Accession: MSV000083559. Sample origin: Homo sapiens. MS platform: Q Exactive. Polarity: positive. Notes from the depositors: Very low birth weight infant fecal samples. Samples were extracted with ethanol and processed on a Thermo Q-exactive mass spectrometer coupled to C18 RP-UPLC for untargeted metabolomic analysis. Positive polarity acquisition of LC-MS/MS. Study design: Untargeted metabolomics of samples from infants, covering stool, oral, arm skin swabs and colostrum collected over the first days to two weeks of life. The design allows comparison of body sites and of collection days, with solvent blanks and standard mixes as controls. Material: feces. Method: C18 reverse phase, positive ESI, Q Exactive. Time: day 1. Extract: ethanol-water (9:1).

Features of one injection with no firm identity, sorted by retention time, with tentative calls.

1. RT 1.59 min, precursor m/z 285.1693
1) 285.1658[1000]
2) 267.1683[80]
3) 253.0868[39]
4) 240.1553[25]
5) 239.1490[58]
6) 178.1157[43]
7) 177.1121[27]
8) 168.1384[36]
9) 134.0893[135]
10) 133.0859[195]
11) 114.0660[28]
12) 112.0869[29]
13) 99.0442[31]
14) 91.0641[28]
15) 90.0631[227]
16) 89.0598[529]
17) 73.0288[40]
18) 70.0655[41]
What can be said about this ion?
Fragments with one fitting formula: 89.0598 C4H9O2+, 73.0288 C3H5O2+, 70.0655 C4H8N+.

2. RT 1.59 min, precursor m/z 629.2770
1) 496.2724[283] = C22H42NO11+
2) 479.2661[163]
3) 478.2621[455] = C22H40NO10+
4) 466.2620[210]
5) 461.2552[246]
6) 460.2513[858] = C22H38NO9+
7) 448.2512[305]
8) 336.2395[246]
9) 335.2367[895]
10) 323.2362[145]
11) 317.2261[422]
12) 253.1585[224]
13) 235.1481[268]
14) 227.1433[163] = C16H19O+
15) 209.1329[200]
16) 208.0639[194] = C7H14NO4S+
17) 148.0040[123]
18) 126.0220[1000] = C2H8NO3S+
Which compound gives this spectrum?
Best ion formula, uncertain: C26H49N2O11S2+. Confidence 0.51.

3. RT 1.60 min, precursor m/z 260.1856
1) 243.1232[353]
2) 207.1015[176]
3) 187.0963[162] = C9H15O4+ (loss of C4H11N)
4) 169.0860[309]
5) 167.0702[317]
6) 151.0755[812]
7) 143.1066[240] = C8H15O2+
8) 141.0910[166] = C8H13O2+
9) 139.0753[409] = C8H11O2+
10) 129.0547[334] = C6H9O3+
11) 125.0962[166] = C8H13O+
12) 123.0805[1000] = C8H11O+
13) 109.0650[188] = C7H9O+
14) 99.0441[192] = C5H7O2+
15) 95.0856[263] = C7H11+
16) 95.0493[182] = C6H7O+
17) 85.0650[398] = C5H9O+
18) 81.0702[152] = C6H9+
What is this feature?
Best ion formula, uncertain: C13H26NO4+. Confidence 0.59.

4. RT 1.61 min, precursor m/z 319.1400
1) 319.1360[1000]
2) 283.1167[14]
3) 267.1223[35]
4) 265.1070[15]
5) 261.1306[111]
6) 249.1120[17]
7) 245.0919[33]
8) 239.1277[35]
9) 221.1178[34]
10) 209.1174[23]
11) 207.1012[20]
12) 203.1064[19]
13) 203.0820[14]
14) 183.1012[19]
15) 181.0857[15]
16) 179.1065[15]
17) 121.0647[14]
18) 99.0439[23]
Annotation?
Mass differences fit 3 H2O to 265.1070.

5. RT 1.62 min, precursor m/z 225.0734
1) 225.0736[1000] = C9H14NaO5+ precursor
2) 207.1378[99]
3) 207.1015[71]
4) 182.0812[97]
5) 179.0342[135]
6) 165.0908[70]
7) 165.0546[115] = C9H9O3+ (loss of H5NaO2)
8) 161.0963[69]
9) 149.0961[105]
10) 123.0804[83] = C8H11O+
11) 121.0647[84] = C8H9O+
12) 119.0855[64]
13) 112.0392[67]
14) 109.0649[70] = C7H9O+
15) 99.0441[163] = C5H7O2+
16) 95.0491[83] = C6H7O+
17) 93.0699[128] = C7H9+
18) 71.0495[67] = C4H7O+
What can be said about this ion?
Ion C9H14NaO5+, likely [M+Na]+ of C9H14O5; structure open. A better scan would help confirm this. Confidence 0.72.

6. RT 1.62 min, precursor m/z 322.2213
1) 259.1542[59] = C13H23O5+ (loss of C2H9NO)
2) 241.1438[134] = C13H21O4+ (loss of C2H11NO2)
3) 223.1331[66] = C13H19O3+ (loss of C2H13NO3)
4) 185.1172[242]
5) 168.1102[97]
6) 167.1068[1000] = C10H15O2+
7) 153.0915[58] = C9H13O2+
8) 149.0963[155] = C10H13O+
9) 139.1117[95] = C9H15O+
10) 125.0964[83] = C8H13O+
11) 123.0807[47] = C8H11O+
12) 121.1012[187] = C9H13+
13) 109.0648[89] = C7H9O+
14) 107.0857[111] = C8H11+
15) 99.0441[76] = C5H7O2+
16) 95.0855[51] = C7H11+
17) 85.0650[694] = C5H9O+
18) 70.0655[56]
What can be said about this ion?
Ion C15H32NO6+, likely [M+NH4]+ of C15H28O6; structure open. Confidence 0.88.

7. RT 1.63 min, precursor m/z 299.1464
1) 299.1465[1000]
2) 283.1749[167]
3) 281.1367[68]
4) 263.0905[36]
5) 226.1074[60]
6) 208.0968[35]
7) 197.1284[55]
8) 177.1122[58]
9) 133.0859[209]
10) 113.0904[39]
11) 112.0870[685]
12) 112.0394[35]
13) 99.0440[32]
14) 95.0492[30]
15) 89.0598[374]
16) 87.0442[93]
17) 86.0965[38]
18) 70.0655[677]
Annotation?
Fragments with one fitting formula: 112.0394 C5H6NO2+, 89.0598 C4H9O2+, 87.0442 C4H7O2+, 86.0965 C5H12N+, 70.0655 C4H8N+.

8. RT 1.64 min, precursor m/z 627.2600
1) 495.2607[126]
2) 494.2569[449] = C22H40NO11+
3) 477.2501[159]
4) 476.2460[472] = C22H38NO10+
5) 464.2460[304]
6) 459.2388[128]
7) 458.2359[423]
8) 446.2367[155]
9) 351.2315[216]
10) 334.2243[168]
11) 333.2209[588]
12) 332.2088[142]
13) 321.2213[304]
14) 315.2105[265]
15) 223.1484[138]
16) 209.1325[169]
17) 208.0641[209] = C7H14NO4S+
18) 126.0220[1000] = C2H8NO3S+
Annotation?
Ion C26H47N2O11S2+, likely [M+NH4]+ of C26H43NO11S2; structure open. Confidence 0.81.

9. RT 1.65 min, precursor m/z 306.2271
1) 243.1589[956] = C13H23O4+ (loss of C2H9NO)
2) 225.1487[836] = C13H21O3+ (loss of C2H11NO2)
3) 207.1380[770] = C13H19O2+ (loss of C2H13NO3)
4) 191.0703[1000]
5) 181.0495[354]
6) 167.1068[596] = C10H15O2+
7) 149.0960[305] = C10H13O+
8) 143.1066[613] = C8H15O2+
9) 137.0597[378] = C8H9O2+
10) 127.0389[380] = C6H7O3+
11) 125.0961[310] = C8H13O+
12) 109.0647[458] = C7H9O+
13) 107.0856[287] = C8H11+
14) 103.0389[342] = C4H7O3+
15) 99.0442[372] = C5H7O2+
16) 95.0493[295] = C6H7O+
17) 87.0442[383] = C4H7O2+
18) 85.0286[335] = C4H5O2+
Which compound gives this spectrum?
Best ion formula, uncertain: C15H32NO5+. Confidence 0.78.

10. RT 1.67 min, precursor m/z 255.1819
1) 255.1830[255] = C12H23N4O2+ precursor
2) 239.1492[40]
3) 237.1620[32]
4) 237.1107[19]
5) 233.0107[176]
6) 219.1025[21]
7) 211.0545[18]
8) 165.0892[19]
9) 149.0961[21]
10) 133.0860[43]
11) 113.0902[40]
12) 112.0870[771] = C5H10N3+
13) 109.0650[26]
14) 95.0494[19]
15) 89.0598[59]
16) 87.0442[110] = C4H7O2+
17) 71.0688[46]
18) 70.0655[1000] = C4H8N+
Identity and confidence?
Best ion formula, uncertain: C12H23N4O2+. Confidence 0.64.

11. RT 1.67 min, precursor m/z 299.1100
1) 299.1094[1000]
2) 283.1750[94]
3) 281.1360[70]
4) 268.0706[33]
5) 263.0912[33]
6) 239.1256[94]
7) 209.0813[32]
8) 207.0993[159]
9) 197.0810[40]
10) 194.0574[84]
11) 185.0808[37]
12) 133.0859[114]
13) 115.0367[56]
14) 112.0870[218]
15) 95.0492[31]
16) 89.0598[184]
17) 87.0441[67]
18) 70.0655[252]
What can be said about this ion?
Fragments with one fitting formula: 89.0598 C4H9O2+, 87.0441 C4H7O2+, 70.0655 C4H8N+.

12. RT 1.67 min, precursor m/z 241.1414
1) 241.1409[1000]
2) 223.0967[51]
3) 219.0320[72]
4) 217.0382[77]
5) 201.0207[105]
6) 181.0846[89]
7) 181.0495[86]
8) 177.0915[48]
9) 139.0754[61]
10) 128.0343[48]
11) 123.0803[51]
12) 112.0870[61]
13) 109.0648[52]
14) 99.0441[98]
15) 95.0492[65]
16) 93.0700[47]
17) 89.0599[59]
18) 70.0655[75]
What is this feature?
Fragments with one fitting formula: 89.0599 C4H9O2+, 70.0655 C4H8N+.

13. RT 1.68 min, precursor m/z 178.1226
1) 178.1227[1000] = C11H16NO+ precursor
2) 167.0225[23]
3) 160.0758[53]
4) 149.0123[95]
5) 148.1120[64] = C10H14N+ (loss of CH2O)
6) 147.0440[64]
7) 133.1013[25] = C10H13+ (loss of CH3NO)
8) 131.0016[27]
9) 128.9507[18]
10) 122.0964[37] = C8H12N+ (loss of C3H4O)
11) 120.0526[42]
12) 119.0855[18]
13) 119.0492[463] = C8H7O+ (loss of C3H9N)
14) 91.0542[104] = C7H7+ (loss of C4H9NO)
15) 73.0287[86]
16) 59.0734[17]
17) 58.0656[189] = C3H8N+
18) 56.9653[23]
Identity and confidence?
Tentatively trimethyl(phenacyl)azanium, C[N+](C)(C)CC(=O)c1ccccc1 or a related isomer (C11H16NO, [M]+). Confidence 0.51.
Possible structures for C11H16NO [M]+ (probability): trimethyl(phenacyl)azanium, C[N+](C)(C)CC(=O)c1ccccc1, p=50%; something else, p=50%

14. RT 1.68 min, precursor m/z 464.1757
1) 303.0857[136] = C16H15O6+
2) 287.0179[77]
3) 271.0809[93] = C12H15O7+
4) 249.0754[199] = C13H13O5+
5) 231.0656[168] = C13H11O4+
6) 207.0655[185] = C11H11O4+
7) 187.0603[100] = C8H11O5+
8) 169.0499[84] = C8H9O4+
9) 165.0547[142] = C9H9O3+
10) 163.0605[263] = C6H11O5+
11) 145.0496[749] = C6H9O4+
12) 127.0390[1000] = C6H7O3+
13) 123.0441[85] = C7H7O2+
14) 109.0287[167] = C6H5O2+
15) 103.0390[831] = C4H7O3+
16) 99.0439[121] = C5H7O2+
17) 97.0284[198] = C5H5O2+
18) 85.0286[627] = C4H5O2+
What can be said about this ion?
Tentatively COc1cc(OC2OC(COC(=O)CC(C)(O)CC(=O)O)C(O)C(O)C2O)ccc1O or a related isomer (C19H26O12, [M+NH4]+). Confidence 0.50.
Possible structures for C19H26O12 [M+NH4]+ (probability): COc1cc(OC2OC(COC(=O)CC(C)(O)CC(=O)O)C(O)C(O)C2O)ccc1O, p=28%; something else, p=72%

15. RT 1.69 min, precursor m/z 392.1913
1) 214.1155[120]
2) 213.1122[1000] = C11H17O4+
3) 196.1050[39]
4) 195.1016[318] = C11H15O3+
5) 180.0884[22]
6) 168.0738[57]
7) 167.0704[592] = C9H11O3+
8) 164.0787[36]
9) 163.0755[335] = C10H11O2+
10) 150.0267[19]
11) 149.0597[18]
12) 149.0234[148] = C8H5O3+
13) 145.0495[17]
14) 137.0597[48] = C8H9O2+
15) 135.0804[57] = C9H11O+
16) 107.0492[91] = C7H7O+
17) 85.0286[38]
18) 71.0859[20]
Best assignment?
Tentatively Dihydrosyringin, COc1cc(CCCO)cc(OC)c1OC1OC(CO)C(O)C(O)C1O or a related isomer (C17H26O9, [M+NH4]+). Likely class: Organooxygen compounds. Confidence 0.62.
Possible structures for C17H26O9 [M+NH4]+ (probability): Dihydrosyringin, COc1cc(CCCO)cc(OC)c1OC1OC(CO)C(O)C(O)C1O, p=62%; something else, p=38%
